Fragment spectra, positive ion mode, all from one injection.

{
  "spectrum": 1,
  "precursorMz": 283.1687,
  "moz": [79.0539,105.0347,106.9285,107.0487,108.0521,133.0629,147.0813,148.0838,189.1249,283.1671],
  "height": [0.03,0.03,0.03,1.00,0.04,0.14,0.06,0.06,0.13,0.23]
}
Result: C19H23O2+; most likely C19H22O2 as [M+H]+. No structure assigned. This scan alone may not settle the call. Retention time: 252 s.
Fragment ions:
107.0487 C7H7O+
147.0813 C10H11O+
283.1671 precursor

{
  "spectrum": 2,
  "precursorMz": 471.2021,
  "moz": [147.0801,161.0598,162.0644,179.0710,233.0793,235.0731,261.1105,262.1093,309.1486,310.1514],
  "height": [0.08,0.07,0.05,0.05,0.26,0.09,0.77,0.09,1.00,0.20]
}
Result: Ion formula probably C24H32NaO8+. This scan alone may not settle the call. Retention time: 229 s.
Fragment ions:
147.0801 C10H11O+
161.0598 C10H9O2+
179.0710 C10H11O3+
309.1486 C20H21O3+

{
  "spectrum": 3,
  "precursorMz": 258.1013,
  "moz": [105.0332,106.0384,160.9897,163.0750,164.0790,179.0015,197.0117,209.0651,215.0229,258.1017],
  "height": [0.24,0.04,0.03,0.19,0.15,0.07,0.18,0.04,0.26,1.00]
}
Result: Reads as calcium adduct ion (CaC10H20NO4+). Retention time: 233 s.

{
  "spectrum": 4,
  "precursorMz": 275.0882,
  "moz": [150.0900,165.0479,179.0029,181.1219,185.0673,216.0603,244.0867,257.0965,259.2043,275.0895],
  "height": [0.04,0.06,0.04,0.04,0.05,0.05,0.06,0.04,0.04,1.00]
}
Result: Ion formula probably C13H16NaO5+. Another ion of the same compound would help confirm this. Retention time: 245 s.

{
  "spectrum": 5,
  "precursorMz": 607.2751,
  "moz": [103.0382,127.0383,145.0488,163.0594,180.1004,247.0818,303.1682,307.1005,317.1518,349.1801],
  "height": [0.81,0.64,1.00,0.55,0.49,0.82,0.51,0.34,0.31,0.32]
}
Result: C31H43O12+; most likely C31H42O12 as [M+H]+. No structure assigned. This scan alone may not settle the call. Retention time: 223 s.
Fragment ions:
103.0382 C4H7O3+
127.0383 C6H7O3+
145.0488 C6H9O4+
163.0594 C6H11O5+
247.0818 C10H15O7+
307.1005 C12H19O9+
317.1518 C22H21O2+
349.1801 C23H25O3+

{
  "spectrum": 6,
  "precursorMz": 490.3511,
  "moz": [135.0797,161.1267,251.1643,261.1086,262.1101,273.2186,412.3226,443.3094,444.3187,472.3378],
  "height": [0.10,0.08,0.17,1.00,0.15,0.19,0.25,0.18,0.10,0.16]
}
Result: Ion formula probably C29H48NO5+. Some main peaks are unassigned, so the spectrum may be mixed. Retention time: 228 s.

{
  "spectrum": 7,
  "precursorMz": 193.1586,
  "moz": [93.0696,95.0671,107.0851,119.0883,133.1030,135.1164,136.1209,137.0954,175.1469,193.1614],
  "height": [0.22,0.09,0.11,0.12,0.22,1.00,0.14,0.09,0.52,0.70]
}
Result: Formula candidates: C13H21O+ (score 0.91, explains 49%). Under C13H21O+: fragments: 175.1469 C13H19+, 137.0954 C9H13O+, 135.1164 C10H15+, 107.0851 C8H11+, 93.0696 C7H9+. Neutral losses: H2O to 175.1469. Retention time: 225 s.

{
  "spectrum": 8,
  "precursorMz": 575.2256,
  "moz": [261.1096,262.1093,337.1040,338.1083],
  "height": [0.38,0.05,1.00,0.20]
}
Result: Ion formula probably C31H36NaO9+. Retention time: 237 s.

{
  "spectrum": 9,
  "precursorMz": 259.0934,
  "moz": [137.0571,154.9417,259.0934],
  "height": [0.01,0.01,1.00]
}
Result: Ion formula probably C13H16NaO4+. This scan alone may not settle the call. Retention time: 248 s.

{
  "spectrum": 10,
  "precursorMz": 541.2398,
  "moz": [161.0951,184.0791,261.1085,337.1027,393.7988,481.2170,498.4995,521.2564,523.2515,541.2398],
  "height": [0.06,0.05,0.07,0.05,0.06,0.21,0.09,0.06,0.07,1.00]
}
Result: Ion formula probably C28H38NaO9+. Retention time: 248 s.

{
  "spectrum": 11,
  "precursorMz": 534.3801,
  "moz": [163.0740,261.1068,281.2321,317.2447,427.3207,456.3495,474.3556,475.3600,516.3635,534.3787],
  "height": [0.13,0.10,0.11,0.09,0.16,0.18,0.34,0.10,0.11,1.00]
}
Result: Ion formula probably C31H52NO6+. This scan alone may not settle the call. Retention time: 240 s.
Fragment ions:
163.0740 C10H11O2+
317.2447 C21H33O2+
427.3207 C28H43O3+
456.3495 C29H46NO3+ loss of C2H6O3
474.3556 C29H48NO4+ loss of C2H4O2
516.3635 C31H50NO5+ loss of H2O
534.3787 precursor

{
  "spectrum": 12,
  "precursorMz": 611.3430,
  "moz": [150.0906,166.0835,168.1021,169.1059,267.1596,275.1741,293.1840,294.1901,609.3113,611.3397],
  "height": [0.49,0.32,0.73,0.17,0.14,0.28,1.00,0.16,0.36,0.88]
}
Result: C33H47N4O7+; most likely C33H46N4O7 as [M+H]+. No structure assigned. This scan alone may not settle the call. Retention time: 246 s.
Fragment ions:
150.0906 C9H12NO+
168.1021 C9H14NO2+
275.1741 C16H23N2O2+
611.3397 precursor

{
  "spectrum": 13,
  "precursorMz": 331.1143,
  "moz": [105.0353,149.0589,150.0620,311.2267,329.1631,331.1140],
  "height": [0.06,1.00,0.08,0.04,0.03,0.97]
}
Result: Ion formula probably C16H20NaO6+. This scan alone may not settle the call. Retention time: 247 s.
Fragment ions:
149.0589 C9H9O2+
331.1140 precursor

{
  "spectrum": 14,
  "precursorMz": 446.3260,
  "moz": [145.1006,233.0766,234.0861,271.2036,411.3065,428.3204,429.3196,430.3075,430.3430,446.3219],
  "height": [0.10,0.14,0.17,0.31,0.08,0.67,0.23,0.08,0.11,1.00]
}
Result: Ion formula probably C27H44NO4+. Retention time: 227 s.

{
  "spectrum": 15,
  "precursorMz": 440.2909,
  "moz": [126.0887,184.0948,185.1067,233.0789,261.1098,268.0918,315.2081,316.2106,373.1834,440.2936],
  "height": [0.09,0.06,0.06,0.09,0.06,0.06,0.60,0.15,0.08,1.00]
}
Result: Ion formula probably C26H38N3O3+. This scan alone may not settle the call. Retention time: 244 s.
Fragment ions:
184.0948 C9H14NO3+
185.1067 C12H13N2+
440.2936 precursor

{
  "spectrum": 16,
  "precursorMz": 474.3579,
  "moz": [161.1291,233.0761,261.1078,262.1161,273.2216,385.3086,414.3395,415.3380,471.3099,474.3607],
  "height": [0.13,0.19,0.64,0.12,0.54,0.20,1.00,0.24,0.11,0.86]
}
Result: Ion formula probably C29H48NO4+. Retention time: 259 s.
Fragment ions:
273.2216 C19H29O+
385.3086 C26H41O2+ loss of C3H7NO2
414.3395 C27H44NO2+ loss of C2H4O2
474.3607 precursor
Structure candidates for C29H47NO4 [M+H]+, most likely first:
23-acetoxysoladulcidine, CC(=O)OC1CC(C)CNC12OC1CC3C4CCC5CC(O)CCC5(C)C4CCC3(C)C1C2C (0.15)
none of these (0.85)

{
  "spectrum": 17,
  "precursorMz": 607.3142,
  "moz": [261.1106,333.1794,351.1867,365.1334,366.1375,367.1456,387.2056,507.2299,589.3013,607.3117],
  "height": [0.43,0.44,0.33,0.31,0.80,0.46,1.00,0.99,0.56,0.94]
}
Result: C33H43N4O7+; most likely C33H42N4O7 as [M+H]+. No structure assigned. This scan alone may not settle the call. Retention time: 241 s.
Fragment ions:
365.1334 C17H21N2O7+
507.2299 C32H31N2O4+
589.3013 C33H41N4O6+ loss of H2O
607.3117 precursor

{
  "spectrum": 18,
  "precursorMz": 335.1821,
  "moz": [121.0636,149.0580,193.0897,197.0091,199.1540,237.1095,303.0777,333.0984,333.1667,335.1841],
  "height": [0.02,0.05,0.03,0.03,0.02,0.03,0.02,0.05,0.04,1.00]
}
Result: Ion formula probably C17H28NaO5+. Another ion of the same compound would help confirm this. Retention time: 222 s.

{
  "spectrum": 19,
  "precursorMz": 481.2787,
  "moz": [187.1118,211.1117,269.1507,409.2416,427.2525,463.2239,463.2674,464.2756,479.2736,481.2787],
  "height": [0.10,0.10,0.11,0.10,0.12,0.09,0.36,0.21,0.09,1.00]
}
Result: C26H41O8+; most likely C26H40O8 as [M+H]+. No structure assigned. This scan alone may not settle the call. Retention time: 221 s.
Fragment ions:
187.1118 C13H15O+
211.1117 C15H15O+
463.2674 C26H39O7+ loss of H2O
481.2787 precursor

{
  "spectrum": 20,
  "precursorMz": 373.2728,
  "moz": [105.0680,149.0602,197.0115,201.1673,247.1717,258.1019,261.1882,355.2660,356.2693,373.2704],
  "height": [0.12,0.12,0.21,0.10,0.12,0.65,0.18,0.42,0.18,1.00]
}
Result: Ion formula probably C24H37O3+. Retention time: 241 s.

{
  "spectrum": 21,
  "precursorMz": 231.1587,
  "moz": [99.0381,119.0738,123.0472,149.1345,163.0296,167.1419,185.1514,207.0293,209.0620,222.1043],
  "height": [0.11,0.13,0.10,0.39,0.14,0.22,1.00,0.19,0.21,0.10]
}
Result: C12H23O4+; most likely C12H22O4 as [M+H]+. No structure assigned. Retention time: 242 s.

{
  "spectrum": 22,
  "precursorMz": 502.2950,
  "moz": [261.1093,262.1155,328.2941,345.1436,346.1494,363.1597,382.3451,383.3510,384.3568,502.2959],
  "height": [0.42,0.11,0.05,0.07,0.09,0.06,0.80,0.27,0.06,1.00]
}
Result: C27H45NNaO4S+; most likely C27H45NO4S as [M+Na]+. No structure assigned. Another ion of the same compound would help confirm this. Retention time: 230 s.
Fragment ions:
261.1093 C13H18NaO4+
328.2941 C21H39NNa+
382.3451 C25H45NNa+
502.2959 precursor

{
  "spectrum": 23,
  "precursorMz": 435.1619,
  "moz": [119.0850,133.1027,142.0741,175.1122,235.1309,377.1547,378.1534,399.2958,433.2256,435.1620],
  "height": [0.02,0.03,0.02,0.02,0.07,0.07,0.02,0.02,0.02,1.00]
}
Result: Ion formula probably C20H28NaO9+. This scan alone may not settle the call. Retention time: 247 s.

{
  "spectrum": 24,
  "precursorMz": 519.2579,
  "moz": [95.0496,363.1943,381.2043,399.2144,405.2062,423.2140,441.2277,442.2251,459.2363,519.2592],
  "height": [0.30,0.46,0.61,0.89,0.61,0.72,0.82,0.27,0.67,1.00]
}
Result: C28H39O9+; most likely C28H38O9 as [M+H]+. No structure assigned. Retention time: 248 s.
Fragment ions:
95.0496 C6H7O+
381.2043 C24H29O4+
399.2144 C24H31O5+
405.2062 C26H29O4+
423.2140 C26H31O5+ loss of C2H8O4
441.2277 C26H33O6+ loss of C2H6O3
459.2363 C26H35O7+ loss of C2H4O2
519.2592 precursor

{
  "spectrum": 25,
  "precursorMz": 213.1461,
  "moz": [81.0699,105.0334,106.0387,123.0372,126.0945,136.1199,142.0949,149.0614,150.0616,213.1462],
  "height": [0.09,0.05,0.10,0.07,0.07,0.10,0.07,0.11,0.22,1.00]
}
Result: Ion formula probably C12H21O3+. The call may need more than this one scan. Retention time: 225 s.

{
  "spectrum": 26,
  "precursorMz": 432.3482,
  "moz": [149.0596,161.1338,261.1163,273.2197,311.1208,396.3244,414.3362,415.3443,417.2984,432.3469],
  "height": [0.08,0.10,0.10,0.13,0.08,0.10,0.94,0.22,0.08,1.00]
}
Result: Ion formula probably C27H46NO3+. Retention time: 232 s.
Fragment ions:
149.0596 C9H9O2+
273.2197 C19H29O+
396.3244 C27H42NO+ loss of 2 H2O
414.3362 C27H44NO2+ loss of H2O
432.3469 precursor

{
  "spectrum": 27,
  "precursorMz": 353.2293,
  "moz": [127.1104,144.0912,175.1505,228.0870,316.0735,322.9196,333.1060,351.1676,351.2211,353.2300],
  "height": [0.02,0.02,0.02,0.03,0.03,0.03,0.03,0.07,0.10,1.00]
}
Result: Ion formula probably C20H33O5+. This scan alone may not settle the call. Retention time: 243 s.

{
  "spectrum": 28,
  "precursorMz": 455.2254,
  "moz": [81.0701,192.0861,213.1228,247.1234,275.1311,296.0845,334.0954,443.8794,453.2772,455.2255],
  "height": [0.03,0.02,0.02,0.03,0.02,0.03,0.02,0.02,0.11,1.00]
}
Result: Ion formula probably C21H36NaO9+. This scan alone may not settle the call. Retention time: 252 s.

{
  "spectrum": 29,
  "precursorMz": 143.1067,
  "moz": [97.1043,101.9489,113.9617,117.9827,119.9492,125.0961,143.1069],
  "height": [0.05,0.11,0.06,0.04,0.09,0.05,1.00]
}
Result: C8H15O2+; most likely C8H14O2 as [M+H]+. No structure assigned. Retention time: 258 s.

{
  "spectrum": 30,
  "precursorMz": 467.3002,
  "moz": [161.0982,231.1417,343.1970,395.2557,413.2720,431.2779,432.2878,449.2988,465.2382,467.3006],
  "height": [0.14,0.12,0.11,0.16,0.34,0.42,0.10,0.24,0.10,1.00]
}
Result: Ion formula probably C26H43O7+. Retention time: 223 s.

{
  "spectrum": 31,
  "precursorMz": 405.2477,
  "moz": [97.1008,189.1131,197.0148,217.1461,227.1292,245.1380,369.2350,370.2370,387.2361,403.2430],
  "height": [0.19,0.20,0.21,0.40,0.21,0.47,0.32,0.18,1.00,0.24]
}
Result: Ion formula probably C20H37O8+. Retention time: 243 s.
Fragment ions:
97.1008 C7H13+
189.1131 C9H17O4+
227.1292 C12H19O4+
245.1380 C12H21O5+
387.2361 C20H35O7+ loss of H2O

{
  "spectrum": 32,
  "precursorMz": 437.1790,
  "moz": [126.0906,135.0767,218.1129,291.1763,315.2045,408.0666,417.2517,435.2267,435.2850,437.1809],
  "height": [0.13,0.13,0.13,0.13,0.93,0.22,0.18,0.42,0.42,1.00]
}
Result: Ion formula probably C20H30NaO9+. This scan alone may not settle the call. Some main peaks are unassigned, so the spectrum may be mixed. Retention time: 244 s.

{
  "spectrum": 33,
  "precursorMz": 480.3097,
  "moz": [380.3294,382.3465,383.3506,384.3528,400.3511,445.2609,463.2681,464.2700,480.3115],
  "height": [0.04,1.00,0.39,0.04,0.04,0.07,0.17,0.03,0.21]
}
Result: C27H46NO4S+; most likely C27H45NO4S as [M+H]+. No structure assigned. Retention time: 231 s.
Fragment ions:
382.3465 C27H44N+ loss of H2O4S
480.3115 precursor

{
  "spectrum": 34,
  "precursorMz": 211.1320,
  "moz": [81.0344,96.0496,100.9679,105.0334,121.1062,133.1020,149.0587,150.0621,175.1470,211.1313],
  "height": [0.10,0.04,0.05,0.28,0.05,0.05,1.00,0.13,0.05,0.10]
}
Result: Composition C12H19O3+; not identified further. This scan alone may not settle the call. Retention time: 256 s.
Fragment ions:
81.0344 C5H5O+
105.0334 C7H5O+
133.1020 C10H13+ loss of C2H6O3
149.0587 C9H9O2+ loss of C3H10O
211.1313 precursor

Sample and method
Source: Homo sapiens
Mass spectrometer: maXis
Material: feces
Study: Danone fermentation study
Tags: fecal, fermentation, fermented foods
